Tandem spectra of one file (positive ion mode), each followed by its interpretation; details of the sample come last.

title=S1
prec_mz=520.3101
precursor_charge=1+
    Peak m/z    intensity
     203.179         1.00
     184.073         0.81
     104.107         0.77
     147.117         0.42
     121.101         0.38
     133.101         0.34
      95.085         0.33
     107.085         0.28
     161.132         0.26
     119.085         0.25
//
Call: By mass alone: 161.132 C12H17+, 147.117 C11H15+, 121.101 C9H13+, 119.085 C9H11+, 107.085 C8H11+, 104.107 C5H14NO+, 95.085 C7H11+. Often a marker: 104.107 (choline); isomers are possible. Candidate ion formulas, none certain: C29H46NO5S+ (100% of fragment height). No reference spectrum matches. Elutes at 364 s.

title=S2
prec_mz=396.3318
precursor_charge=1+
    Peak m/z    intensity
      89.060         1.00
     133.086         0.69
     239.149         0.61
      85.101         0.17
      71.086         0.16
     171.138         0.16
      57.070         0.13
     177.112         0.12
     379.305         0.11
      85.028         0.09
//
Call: [M+NH4]+ of C20H42O6; a weak lead is 2-[2-[2-[2-(2-decoxyethoxy)ethoxy]ethoxy]ethoxy]ethanol, CCCCCCCCCCOCCOCCOCCOCCOCCO or something close to it. (p = 0.51). Elutes at 366 s.
Chance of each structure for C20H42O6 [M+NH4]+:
- 2-[2-[2-[2-(2-decoxyethoxy)ethoxy]ethoxy]ethoxy]ethanol, CCCCCCCCCCOCCOCCOCCOCCOCCO (0.51)
- CCCCC(C)CCCCOCCOCCOCCOCCOCCO (0.06)
- CCCCCCC(C)CCOCCOCCOCCOCCOCCO (0.05)
- CC(C)CCCCCCCOCCOCCOCCOCCOCCO (0.04)
- CCCCCC(C)CCCOCCOCCOCCOCCOCCO (0.04)
- not listed (0.30)
Peak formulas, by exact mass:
- 57.070 = C4H9+
- 71.086 = C5H11+
- 85.028 = C4H5O2+
- 85.101 = C6H13+
- 89.060 = C4H9O2+
- 171.138 = C10H19O2+
- 177.112 = C8H17O4+
- 239.149 = C10H23O6+
- 379.305 = C20H43O6+ loss of NH3

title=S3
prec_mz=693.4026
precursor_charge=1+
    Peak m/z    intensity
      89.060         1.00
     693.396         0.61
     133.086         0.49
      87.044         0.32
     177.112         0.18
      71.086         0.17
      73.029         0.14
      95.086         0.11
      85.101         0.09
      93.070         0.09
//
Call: By mass alone: 95.086 C7H11+, 93.070 C7H9+, 89.060 C4H9O2+, 87.044 C4H7O2+, 85.101 C6H13+, 73.029 C3H5O2+, 71.086 C5H11+. Often a marker: 89.060 (polyethylene glycol unit); isomers are possible. Candidate ion formulas, none certain: C34H61O14+ (93% of fragment height). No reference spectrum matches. Elutes at 359 s.

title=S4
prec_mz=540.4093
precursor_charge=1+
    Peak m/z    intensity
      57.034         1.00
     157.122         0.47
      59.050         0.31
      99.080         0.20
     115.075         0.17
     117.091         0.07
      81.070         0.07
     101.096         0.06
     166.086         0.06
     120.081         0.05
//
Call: Likely formula C27H54O9 ([M+NH4]+, ion C27H58NO9+). (p = 0.88). Elutes at 353 s.
Chance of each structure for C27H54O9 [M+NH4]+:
- C=CCOCC(C)OCC(C)OCC(C)OCC(C)OCC(C)OCC(C)OCC(C)OCC(C)O (in silico) (0.19)
- C=CCOC(C)COC(C)COC(C)COC(C)COC(C)COC(C)COC(C)COC(C)CO (in silico) (0.03)
- not listed (0.78)
Peak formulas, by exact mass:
- 57.034 = C3H5O+
- 59.050 = C3H7O+
- 81.070 = C6H9+
- 99.080 = C6H11O+
- 101.096 = C6H13O+
- 115.075 = C6H11O2+
- 117.091 = C6H13O2+
- 157.122 = C9H17O2+
- 166.086 = C9H12NO2+

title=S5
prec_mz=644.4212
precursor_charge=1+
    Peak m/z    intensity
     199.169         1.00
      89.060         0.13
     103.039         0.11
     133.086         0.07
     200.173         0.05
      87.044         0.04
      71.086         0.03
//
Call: [M+NH4]+ of C30H58O13, probably CCCCCCCCCC(=O)OCCOCCOCCOCCOCCOCCOCCOCCOCCOCC(=O)O. (p = 0.79). Elutes at 359 s.
Chance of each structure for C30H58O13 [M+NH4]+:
- CCCCCCCCCC(=O)OCCOCCOCCOCCOCCOCCOCCOCCOCCOCC(=O)O (0.79)
- not listed (0.21)
Peak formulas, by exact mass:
- 87.044 = C4H7O2+
- 89.060 = C4H9O2+
- 103.039 = C4H7O3+ (piece *CCOCC(=O)O)
- 199.169 = C12H23O2+ (piece *CCOC(=O)CCCCCCCCC)

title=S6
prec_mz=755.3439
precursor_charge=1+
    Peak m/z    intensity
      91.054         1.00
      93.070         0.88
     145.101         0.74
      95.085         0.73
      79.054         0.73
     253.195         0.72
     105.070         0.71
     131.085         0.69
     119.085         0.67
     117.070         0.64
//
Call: Ion formula probably C35H56NaO16+. The call may need more than this one scan. (p = 0.64). Elutes at 366 s.
Peak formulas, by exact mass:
- 79.054 = C6H7+
- 91.054 = C7H7+
- 93.070 = C7H9+
- 95.085 = C7H11+
- 105.070 = C8H9+
- 117.070 = C9H9+
- 119.085 = C9H11+
- 131.085 = C10H11+
- 145.101 = C11H13+
- 253.195 = C19H25+

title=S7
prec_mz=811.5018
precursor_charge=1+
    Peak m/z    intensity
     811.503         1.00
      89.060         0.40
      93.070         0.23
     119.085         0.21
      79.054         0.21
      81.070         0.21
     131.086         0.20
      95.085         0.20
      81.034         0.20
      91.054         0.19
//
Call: [M+Na]+ of C38H76O16; best candidate, uncertain: CCCCCCCCCC(=O)OCCOCCOCCOCCOCCOCCOCCOCCOCCOCCOCCOCCOCCOCCO. Another ion of the same compound would help confirm this. (p = 0.68). Elutes at 357 s.
Peak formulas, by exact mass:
- 79.054 = C6H7+
- 81.034 = C5H5O+
- 81.070 = C6H9+
- 89.060 = C4H9O2+
- 91.054 = C7H7+
- 93.070 = C7H9+
- 95.085 = C7H11+
- 119.085 = C9H11+
- 131.086 = C10H11+
- 811.503 = precursor

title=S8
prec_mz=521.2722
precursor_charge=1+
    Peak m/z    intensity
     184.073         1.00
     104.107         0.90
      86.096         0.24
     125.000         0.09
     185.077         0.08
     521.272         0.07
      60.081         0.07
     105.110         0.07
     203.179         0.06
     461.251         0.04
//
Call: By mass alone: 104.107 C5H14NO+, 86.096 C5H12N+, 60.081 C3H10N+. Often a marker: 104.107 (choline); isomers are possible. No confident formula. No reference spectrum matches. Elutes at 360 s.

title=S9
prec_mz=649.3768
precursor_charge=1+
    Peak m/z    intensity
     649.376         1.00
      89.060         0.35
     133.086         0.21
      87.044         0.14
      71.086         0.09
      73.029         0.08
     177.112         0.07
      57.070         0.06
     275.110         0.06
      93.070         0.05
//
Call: [M+Na]+ of C30H58O13; best candidate, uncertain: CCCCCCCCCC(=O)OCCOCCOCCOCCOCCOCCOCCOCCOCCOCC(=O)O. A better scan would help confirm this. (p = 0.61). Elutes at 359 s.
Chance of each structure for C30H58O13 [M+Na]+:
- CCCCCCCCCC(=O)OCCOCCOCCOCCOCCOCCOCCOCCOCCOCC(=O)O (0.61)
- not listed (0.39)
Peak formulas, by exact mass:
- 57.070 = C4H9+
- 71.086 = C5H11+
- 73.029 = C3H5O2+
- 87.044 = C4H7O2+
- 89.060 = C4H9O2+
- 93.070 = C7H9+
- 177.112 = C8H17O4+
- 275.110 = C10H20NaO7+
- 649.376 = precursor

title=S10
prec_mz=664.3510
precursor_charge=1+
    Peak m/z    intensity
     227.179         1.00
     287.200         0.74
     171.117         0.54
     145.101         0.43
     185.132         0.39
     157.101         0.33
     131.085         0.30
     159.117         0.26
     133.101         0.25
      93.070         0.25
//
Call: By mass alone: 171.117 C13H15+, 159.117 C12H15+, 157.101 C12H13+, 145.101 C11H13+, 131.085 C10H11+, 93.070 C7H9+. Candidate ion formulas, none certain: C31H54NO14+ (100% of fragment height). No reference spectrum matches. Elutes at 358 s.

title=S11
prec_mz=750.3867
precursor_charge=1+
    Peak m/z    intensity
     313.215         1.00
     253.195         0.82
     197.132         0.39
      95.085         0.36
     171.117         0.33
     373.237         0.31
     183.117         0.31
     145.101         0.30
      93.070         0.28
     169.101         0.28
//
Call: By mass alone: 171.117 C13H15+, 169.101 C13H13+, 145.101 C11H13+, 95.085 C7H11+, 93.070 C7H9+. Candidate ion formulas, none certain: C35H60NO16+ (100% of fragment height). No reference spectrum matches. Elutes at 367 s.

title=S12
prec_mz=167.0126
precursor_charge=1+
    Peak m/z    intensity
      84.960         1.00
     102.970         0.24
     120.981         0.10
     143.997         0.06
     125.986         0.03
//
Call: Reads as inorganic or metal-containing ion. (p = 0.80). Elutes at 365 s.

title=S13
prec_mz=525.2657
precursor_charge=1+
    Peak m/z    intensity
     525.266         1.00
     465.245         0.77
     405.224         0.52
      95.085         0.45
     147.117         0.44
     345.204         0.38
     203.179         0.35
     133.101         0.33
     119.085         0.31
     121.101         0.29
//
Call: Precursor loses C2H4O2 to 465.245, C6H12O6 to 345.204. By mass alone: 147.117 C11H15+, 121.101 C9H13+, 119.085 C9H11+, 95.085 C7H11+. Candidate ion formulas, none certain: C22H41N2O12+ (94% of fragment height). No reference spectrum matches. Elutes at 369 s.

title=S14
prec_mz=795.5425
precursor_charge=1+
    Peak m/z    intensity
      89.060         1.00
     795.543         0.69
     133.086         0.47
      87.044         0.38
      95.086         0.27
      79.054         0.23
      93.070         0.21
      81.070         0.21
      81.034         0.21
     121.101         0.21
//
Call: [M+Na]+ of C39H80O14; best candidate, uncertain: CC(O)COC(C)COC(C)COC(C)COC(C)COC(C)COC(C)COC(C)COC(C)COC(C)COC(C)COC(C)COC(C)CO. Another ion of the same compound would help confirm this. (p = 0.70). Elutes at 366 s.
Peak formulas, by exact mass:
- 79.054 = C6H7+
- 81.034 = C5H5O+
- 81.070 = C6H9+
- 87.044 = C4H7O2+
- 89.060 = C4H9O2+
- 93.070 = C7H9+
- 95.086 = C7H11+
- 121.101 = C9H13+
- 795.543 = precursor

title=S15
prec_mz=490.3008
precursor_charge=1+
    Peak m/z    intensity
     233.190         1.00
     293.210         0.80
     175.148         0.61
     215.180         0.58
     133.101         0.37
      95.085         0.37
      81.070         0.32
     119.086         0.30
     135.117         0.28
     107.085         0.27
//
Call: Likely formula C24H40O9 ([M+NH4]+, ion C24H44NO9+). (p = 0.86). Elutes at 361 s.
Peak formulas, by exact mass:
- 81.070 = C6H9+
- 95.085 = C7H11+
- 107.085 = C8H11+
- 119.086 = C9H11+
- 135.117 = C10H15+
- 175.148 = C13H19+
- 215.180 = C16H23+
- 233.190 = C16H25O+
- 293.210 = C18H29O3+

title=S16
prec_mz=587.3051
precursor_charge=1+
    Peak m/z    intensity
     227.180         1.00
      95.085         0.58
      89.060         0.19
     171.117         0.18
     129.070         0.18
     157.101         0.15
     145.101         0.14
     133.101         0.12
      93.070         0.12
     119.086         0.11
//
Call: Ion formula probably C29H47O12+. (p = 0.59). Elutes at 366 s.
Peak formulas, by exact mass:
- 89.060 = C4H9O2+
- 93.070 = C7H9+
- 95.085 = C7H11+
- 119.086 = C9H11+
- 129.070 = C10H9+
- 145.101 = C11H13+
- 157.101 = C12H13+
- 171.117 = C13H15+
- 227.180 = C17H23+

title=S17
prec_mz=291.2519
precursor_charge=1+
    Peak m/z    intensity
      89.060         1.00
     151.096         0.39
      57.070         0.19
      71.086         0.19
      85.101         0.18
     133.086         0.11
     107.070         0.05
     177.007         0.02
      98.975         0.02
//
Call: [M+H]+ of C16H34O4; a weak lead is 2-[2-(2-decoxyethoxy)ethoxy]ethanol, CCCCCCCCCCOCCOCCOCCO or something close to it. Class: Organooxygen compounds. (p = 0.70). Elutes at 369 s.
Chance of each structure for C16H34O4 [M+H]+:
- 2-[2-(2-decoxyethoxy)ethoxy]ethanol, CCCCCCCCCCOCCOCCOCCO (0.70)
- 2-[2-(2-decan-2-yloxyethoxy)ethoxy]ethanol, CCCCCCCCC(C)OCCOCCOCCO (0.07)
- not listed (0.23)
Peak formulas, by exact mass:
- 57.070 = C4H9+
- 71.086 = C5H11+
- 85.101 = C6H13+
- 107.070 = C4H11O3+
- 151.096 = C6H15O4+

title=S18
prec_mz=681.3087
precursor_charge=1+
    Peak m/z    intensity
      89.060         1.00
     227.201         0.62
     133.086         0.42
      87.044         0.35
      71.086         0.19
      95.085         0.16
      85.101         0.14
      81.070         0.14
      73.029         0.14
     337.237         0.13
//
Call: By mass alone: 95.085 C7H11+, 89.060 C4H9O2+, 87.044 C4H7O2+, 85.101 C6H13+, 81.070 C6H9+, 73.029 C3H5O2+, 71.086 C5H11+. Often a marker: 89.060 (polyethylene glycol unit); isomers are possible. Candidate ion formulas, none certain: C34H49O14+ (92% of fragment height); C32H50NaO14+ (92% of fragment height). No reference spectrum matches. Elutes at 354 s.

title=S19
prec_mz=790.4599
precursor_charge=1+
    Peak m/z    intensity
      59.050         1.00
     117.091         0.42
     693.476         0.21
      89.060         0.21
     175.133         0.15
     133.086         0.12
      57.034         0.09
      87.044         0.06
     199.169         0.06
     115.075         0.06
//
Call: By mass alone: 117.091 C6H13O2+, 115.075 C6H11O2+, 89.060 C4H9O2+, 87.044 C4H7O2+, 59.050 C3H7O+, 57.034 C3H5O+. Often a marker: 89.060 (polyethylene glycol unit); isomers are possible. No confident formula. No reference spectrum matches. Elutes at 362 s.

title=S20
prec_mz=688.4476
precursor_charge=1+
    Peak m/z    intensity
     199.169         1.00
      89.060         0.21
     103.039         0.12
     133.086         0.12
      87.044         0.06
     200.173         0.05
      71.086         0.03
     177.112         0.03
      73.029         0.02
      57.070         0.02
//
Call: [M+NH4]+ of C32H62O14; best candidate, uncertain: CCCCCCCCCC(=O)OCCOCCOCCOCCOCCOCCOCCOCCOCCOCCOCC(=O)O. (p = 0.50). Elutes at 359 s.
Chance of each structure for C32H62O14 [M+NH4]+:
- CCCCCCCCCC(=O)OCCOCCOCCOCCOCCOCCOCCOCCOCCOCCOCC(=O)O (0.50)
- CCCCCCCCCC(=O)OCCOC(=O)COCCOCCOCCOCCOCCOCCOCCOCCOCCO (in silico) (0.05)
- not listed (0.45)
Peak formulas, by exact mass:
- 87.044 = C4H7O2+
- 89.060 = C4H9O2+
- 103.039 = C4H7O3+
- 199.169 = C12H23O2+

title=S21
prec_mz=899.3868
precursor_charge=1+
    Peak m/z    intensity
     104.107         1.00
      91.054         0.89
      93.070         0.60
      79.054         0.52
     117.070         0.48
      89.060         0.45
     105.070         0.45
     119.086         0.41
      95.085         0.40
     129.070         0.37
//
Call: By mass alone: 129.070 C10H9+, 119.086 C9H11+, 117.070 C9H9+, 105.070 C8H9+, 104.107 C5H14NO+, 95.085 C7H11+, 93.070 C7H9+, 91.054 C7H7+, 89.060 C4H9O2+, 79.054 C6H7+. Often a marker: 104.107 (choline), 91.054 (benzyl or tropylium), 89.060 (polyethylene glycol unit); isomers are possible. No confident formula. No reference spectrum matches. Elutes at 363 s.

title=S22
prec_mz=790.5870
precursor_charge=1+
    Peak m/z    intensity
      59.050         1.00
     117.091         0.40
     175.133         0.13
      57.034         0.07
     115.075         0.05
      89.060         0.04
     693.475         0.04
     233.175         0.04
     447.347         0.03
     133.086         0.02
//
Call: [M+NH4]+ of C39H80O14, probably CC(O)COC(C)COC(C)COC(C)COC(C)COC(C)COC(C)COC(C)COC(C)COC(C)COC(C)COC(C)COC(C)CO. (p = 0.77). Elutes at 364 s.
Chance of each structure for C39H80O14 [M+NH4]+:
- CC(O)COC(C)COC(C)COC(C)COC(C)COC(C)COC(C)COC(C)COC(C)COC(C)COC(C)COC(C)COC(C)CO (0.77)
- not listed (0.23)
Peak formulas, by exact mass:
- 57.034 = C3H5O+
- 59.050 = C3H7O+
- 89.060 = C4H9O2+ (piece *COC(C)CO)
- 115.075 = C6H11O2+
- 117.091 = C6H13O2+
- 175.133 = C9H19O3+

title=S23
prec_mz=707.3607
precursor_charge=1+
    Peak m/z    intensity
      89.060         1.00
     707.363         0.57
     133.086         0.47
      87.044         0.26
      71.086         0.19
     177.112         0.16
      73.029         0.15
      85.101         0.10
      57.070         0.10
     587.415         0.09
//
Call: By mass alone: 89.060 C4H9O2+, 87.044 C4H7O2+, 85.101 C6H13+, 73.029 C3H5O2+, 71.086 C5H11+, 57.070 C4H9+. Often a marker: 89.060 (polyethylene glycol unit); isomers are possible. Candidate ion formulas, none certain: C30H60O16P+ (92% of fragment height); C37H55O13+ (92% of fragment height); C35H56NaO13+ (92% of fragment height). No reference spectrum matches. Elutes at 361 s.

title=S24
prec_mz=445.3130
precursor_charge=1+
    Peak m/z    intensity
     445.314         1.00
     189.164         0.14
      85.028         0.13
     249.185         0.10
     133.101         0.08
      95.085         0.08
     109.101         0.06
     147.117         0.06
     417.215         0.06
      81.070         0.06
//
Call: Likely formula C22H46O7 ([M+Na]+, ion C22H46NaO7+). Another ion of the same compound would help confirm this. (p = 0.81). Elutes at 367 s.
Peak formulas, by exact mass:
- 81.070 = C6H9+
- 85.028 = C4H5O2+
- 95.085 = C7H11+
- 109.101 = C8H13+
- 147.117 = C11H15+
- 189.164 = C14H21+
- 445.314 = precursor

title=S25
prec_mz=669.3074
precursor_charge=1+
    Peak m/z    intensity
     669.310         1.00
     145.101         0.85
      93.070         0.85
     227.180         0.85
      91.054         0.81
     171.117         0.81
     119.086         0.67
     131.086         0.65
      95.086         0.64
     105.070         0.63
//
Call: By mass alone: 171.117 C13H15+, 145.101 C11H13+, 131.086 C10H11+, 119.086 C9H11+, 105.070 C8H9+, 95.086 C7H11+, 93.070 C7H9+, 91.054 C7H7+. Often a marker: 91.054 (benzyl or tropylium); isomers are possible. Candidate ion formulas, none certain: C28H49N2O16+ (100% of fragment height); C31H50NaO14+ (100% of fragment height). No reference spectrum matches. Elutes at 358 s.

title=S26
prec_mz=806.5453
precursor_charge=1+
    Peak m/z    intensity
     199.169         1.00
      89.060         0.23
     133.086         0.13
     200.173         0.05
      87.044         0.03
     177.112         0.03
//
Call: [M+NH4]+ of C38H76O16, probably CCCCCCCCCC(=O)OCCOCCOCCOCCOCCOCCOCCOCCOCCOCCOCCOCCOCCOCCO. (p = 0.73). Elutes at 357 s.
Chance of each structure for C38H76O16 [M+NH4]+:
- CCCCCCCCCC(=O)OCCOCCOCCOCCOCCOCCOCCOCCOCCOCCOCCOCCOCCOCCO (0.73)
- not listed (0.27)
Peak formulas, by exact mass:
- 89.060 = C4H9O2+ (piece *CCOCCO)
- 199.169 = C12H23O2+ (piece *CCOC(=O)CCCCCCCCC)

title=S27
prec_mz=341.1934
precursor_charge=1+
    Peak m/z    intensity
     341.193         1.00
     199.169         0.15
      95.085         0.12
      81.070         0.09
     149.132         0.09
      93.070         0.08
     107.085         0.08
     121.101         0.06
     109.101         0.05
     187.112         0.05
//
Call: By mass alone: 149.132 C11H17+, 121.101 C9H13+, 109.101 C8H13+, 107.085 C8H11+, 95.085 C7H11+, 93.070 C7H9+, 81.070 C6H9+. Candidate ion formulas, none certain: C16H30NaO6+ (88% of fragment height). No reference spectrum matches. Elutes at 355 s.

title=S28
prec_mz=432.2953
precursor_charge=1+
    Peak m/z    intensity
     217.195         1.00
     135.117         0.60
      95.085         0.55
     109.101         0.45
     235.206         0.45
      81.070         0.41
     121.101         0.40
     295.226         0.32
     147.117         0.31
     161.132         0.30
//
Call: Likely formula C22H38O7 ([M+NH4]+, ion C22H42NO7+). (p = 0.81). Elutes at 367 s.
Peak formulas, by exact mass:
- 81.070 = C6H9+
- 95.085 = C7H11+
- 109.101 = C8H13+
- 121.101 = C9H13+
- 135.117 = C10H15+
- 147.117 = C11H15+
- 161.132 = C12H17+
- 217.195 = C16H25+
- 235.206 = C16H27O+
- 295.226 = C18H31O3+

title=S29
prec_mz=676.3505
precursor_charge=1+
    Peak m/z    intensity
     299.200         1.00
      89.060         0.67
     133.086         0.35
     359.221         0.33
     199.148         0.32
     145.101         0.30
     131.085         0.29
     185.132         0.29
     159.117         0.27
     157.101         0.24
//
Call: By mass alone: 159.117 C12H15+, 157.101 C12H13+, 145.101 C11H13+, 131.085 C10H11+, 89.060 C4H9O2+. Often a marker: 89.060 (polyethylene glycol unit); isomers are possible. Candidate ion formulas, none certain: C32H54NO14+ (100% of fragment height); C36H54NO9S+ (100% of fragment height). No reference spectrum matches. Elutes at 364 s.

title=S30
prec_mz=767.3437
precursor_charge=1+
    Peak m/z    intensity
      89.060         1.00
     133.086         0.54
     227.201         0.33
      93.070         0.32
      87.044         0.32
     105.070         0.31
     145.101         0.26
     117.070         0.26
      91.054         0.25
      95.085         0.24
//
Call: Ion formula probably C36H56NaO16+. Another ion of the same compound would help confirm this. (p = 0.72). Elutes at 368 s.
Peak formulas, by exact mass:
- 87.044 = C4H7O2+
- 89.060 = C4H9O2+
- 91.054 = C7H7+
- 93.070 = C7H9+
- 95.085 = C7H11+
- 105.070 = C8H9+
- 117.070 = C9H9+
- 145.101 = C11H13+
- 227.201 = C14H27O2+

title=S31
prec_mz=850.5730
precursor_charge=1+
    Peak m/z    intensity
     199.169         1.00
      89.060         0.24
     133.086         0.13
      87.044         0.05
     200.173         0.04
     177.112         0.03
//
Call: [M+NH4]+ of C40H80O17; best candidate, uncertain: CCCCCCCCCC(=O)OCCOCCOCCOCCOCCOCCOCCOCCOCCOCCOCCOCCOCCOCCOCCO. Class: Fatty Acyls. (p = 0.68). Elutes at 357 s.
Chance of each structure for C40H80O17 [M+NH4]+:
- CCCCCCCCCC(=O)OCCOCCOCCOCCOCCOCCOCCOCCOCCOCCOCCOCCOCCOCCOCCO (0.68)
- not listed (0.32)
Peak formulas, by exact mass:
- 87.044 = C4H7O2+
- 89.060 = C4H9O2+
- 199.169 = C12H23O2+

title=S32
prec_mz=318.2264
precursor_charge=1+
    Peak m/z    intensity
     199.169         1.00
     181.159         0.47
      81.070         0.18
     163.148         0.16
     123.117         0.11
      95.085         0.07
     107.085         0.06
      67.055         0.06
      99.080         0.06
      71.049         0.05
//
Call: Likely formula C16H28O5 ([M+NH4]+, ion C16H32NO5+). A better scan would help confirm this. (p = 0.85). Elutes at 353 s.
Peak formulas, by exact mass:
- 67.055 = C5H7+
- 71.049 = C4H7O+
- 81.070 = C6H9+
- 95.085 = C7H11+
- 99.080 = C6H11O+
- 107.085 = C8H11+
- 123.117 = C9H15+
- 163.148 = C12H19+
- 181.159 = C12H21O+
- 199.169 = C12H23O2+

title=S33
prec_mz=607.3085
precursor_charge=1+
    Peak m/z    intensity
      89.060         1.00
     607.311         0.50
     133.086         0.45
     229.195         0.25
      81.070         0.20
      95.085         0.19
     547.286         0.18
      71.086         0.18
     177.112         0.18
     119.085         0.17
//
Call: Likely formula C30H48O11 ([M+Na]+, ion C30H48NaO11+). Another ion of the same compound would help confirm this. (p = 0.71). Elutes at 367 s.
Peak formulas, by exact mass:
- 71.086 = C5H11+
- 81.070 = C6H9+
- 89.060 = C4H9O2+
- 95.085 = C7H11+
- 119.085 = C9H11+
- 177.112 = C8H17O4+
- 229.195 = C17H25+
- 547.286 = C28H44NaO9+ loss of C2H4O2
- 607.311 = precursor

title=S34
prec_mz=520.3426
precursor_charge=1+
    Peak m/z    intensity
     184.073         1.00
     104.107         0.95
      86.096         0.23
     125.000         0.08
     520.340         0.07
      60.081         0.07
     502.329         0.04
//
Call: By mass alone: 104.107 C5H14NO+, 86.096 C5H12N+, 60.081 C3H10N+. Often a marker: 104.107 (choline); isomers are possible. No confident formula. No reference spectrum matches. Elutes at 361 s.

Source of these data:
Sample origin: Homo sapiens
Instrument: Q Exactive
Study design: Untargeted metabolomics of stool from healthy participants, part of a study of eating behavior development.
Method: C18 RP-UHPLC, Q Exactive, positive mode
Extract: ethanol-water (9:1)
Clinical group: healthy
Material: stool
Dataset: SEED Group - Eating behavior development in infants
Tags: Metabolomics
